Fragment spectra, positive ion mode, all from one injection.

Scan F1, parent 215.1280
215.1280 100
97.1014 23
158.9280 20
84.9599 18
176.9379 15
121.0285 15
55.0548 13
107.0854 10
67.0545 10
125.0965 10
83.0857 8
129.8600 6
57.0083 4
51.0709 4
Composition C11H19O4+; not identified further. This scan alone may not settle the call. Observed at 176 s.

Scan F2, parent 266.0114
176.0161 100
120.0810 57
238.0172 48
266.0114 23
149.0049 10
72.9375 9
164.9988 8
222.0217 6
Reads as iron adduct ion (FeC10H12NO4+). This scan alone may not settle the call. Observed at 28 s.

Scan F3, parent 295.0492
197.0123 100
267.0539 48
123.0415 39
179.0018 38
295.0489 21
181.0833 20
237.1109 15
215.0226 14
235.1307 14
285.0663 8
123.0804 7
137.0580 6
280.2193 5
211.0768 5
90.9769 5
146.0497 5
Reads as metal adduct ion. This scan alone may not settle the call. Observed at 179 s.

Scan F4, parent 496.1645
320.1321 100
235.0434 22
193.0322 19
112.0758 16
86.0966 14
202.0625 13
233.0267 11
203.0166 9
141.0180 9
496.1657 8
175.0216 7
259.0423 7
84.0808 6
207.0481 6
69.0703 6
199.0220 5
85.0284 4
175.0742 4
Neutral losses: C6H8O6 to 320.1321. Candidate ion formulas, none certain: C23H30NO9S+ 0.76. Under C23H30NO9S+: fragment formulas: 320.1321 C17H22NO3S+, 259.0423 C14H11O3S+, 235.0434 C12H11O3S+, 233.0267 C12H9O3S+, 207.0481 C11H11O2S+, 203.0166 C11H7O2S+, 199.0220 C12H7OS+, 193.0322 C10H9O2S+, 175.0216 C10H7OS+, 141.0180 C6H5O4+, 112.0758 C6H10NO+, 86.0966 C5H12N+, 85.0284 C4H5O2+, 84.0808 C5H10N+, 69.0703 C5H9+. Observed at 183 s.

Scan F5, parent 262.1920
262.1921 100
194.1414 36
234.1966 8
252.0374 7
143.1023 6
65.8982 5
Neutral losses: CO to 234.1966. Candidate ion formulas, none certain: C15H24N3O+ 0.21. Observed at 202 s.

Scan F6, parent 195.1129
195.1129 100 C10H15N2O2+ precursor
70.0655 47 C4H8N+
98.0602 15 C5H8NO+ loss of C5H7NO
89.0598 4
125.1483 3
118.0336 3
171.0220 2
79.0776 2
Tentatively O=C1C2CCCN2C(=O)C2CCCN12 or a related isomer (C10H14N2O2, [M+H]+). Class: Carboxylic acids and derivatives. Observed at 43 s.
Ranked candidates for C10H14N2O2 [M+H]+: O=C1C2CCCN2C(=O)C2CCCN12 (61%); C=CCC1NC(=O)C2CCCN2C1=O (4%); other (35%)

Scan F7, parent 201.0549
201.0548 100 C12H9O3+ precursor
115.0543 53 C9H7+ loss of C3H2O3
143.0493 49 C10H7O+ loss of C2H2O2
171.0439 24 C11H7O2+ loss of CH2O
84.9600 7
63.9089 5
Composition C12H9O3+; not identified further. Class: Benzodioxoles. Observed at 203 s.
Ranked candidates: Piperic Acid, O=C(O)C=CC=Cc1ccc2c(c1)OCO2 as [M+H-H2O]+ (30%); 4-(1,3-benzodioxol-5-ylmethylidene)cyclobut-2-en-1-one, O=C1C=CC1=Cc1ccc2c(c1)OCO2 as [M+H]+ (3%); other (67%)

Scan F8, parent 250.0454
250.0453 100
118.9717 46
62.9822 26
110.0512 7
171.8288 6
Reads as inorganic or metal-containing ion. Observed at 149 s.

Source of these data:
Species: Homo sapiens
Mass spectrometer: Q Exactive
This injection: material: plasma; clinical group: osteoarthritis
Study: 05122022 Osteoarthritis plasma
